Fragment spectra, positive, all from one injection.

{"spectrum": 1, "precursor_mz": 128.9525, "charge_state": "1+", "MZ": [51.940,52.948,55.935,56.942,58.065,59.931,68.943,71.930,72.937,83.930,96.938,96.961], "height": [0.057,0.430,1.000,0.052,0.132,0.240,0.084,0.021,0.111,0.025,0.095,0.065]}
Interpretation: Reads as inorganic or metal-containing ion. Estimated probability 0.80.

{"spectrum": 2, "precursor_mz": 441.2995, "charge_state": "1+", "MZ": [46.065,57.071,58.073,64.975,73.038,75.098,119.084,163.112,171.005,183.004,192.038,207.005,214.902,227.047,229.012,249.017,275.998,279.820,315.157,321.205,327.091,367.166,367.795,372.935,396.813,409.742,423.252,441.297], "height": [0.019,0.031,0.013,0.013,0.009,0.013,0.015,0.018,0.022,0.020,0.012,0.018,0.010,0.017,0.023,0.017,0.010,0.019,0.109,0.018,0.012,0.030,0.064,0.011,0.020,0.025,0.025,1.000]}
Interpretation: Tentative composition C26H42NaO4+.

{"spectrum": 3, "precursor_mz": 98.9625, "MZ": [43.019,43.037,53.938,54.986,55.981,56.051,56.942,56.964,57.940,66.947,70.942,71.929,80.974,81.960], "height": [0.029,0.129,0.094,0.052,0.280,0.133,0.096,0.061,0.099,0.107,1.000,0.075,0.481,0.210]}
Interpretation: Reads as inorganic or metal-containing ion. Estimated probability 0.80.

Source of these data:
Organism or sample type: Homo sapiens
Mass spectrometer: 6545 Q-TOF LC/MS
Study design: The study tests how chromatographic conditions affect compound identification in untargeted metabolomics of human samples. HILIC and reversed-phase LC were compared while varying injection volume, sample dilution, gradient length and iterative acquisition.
This injection: dose: 25 uL injection
Project: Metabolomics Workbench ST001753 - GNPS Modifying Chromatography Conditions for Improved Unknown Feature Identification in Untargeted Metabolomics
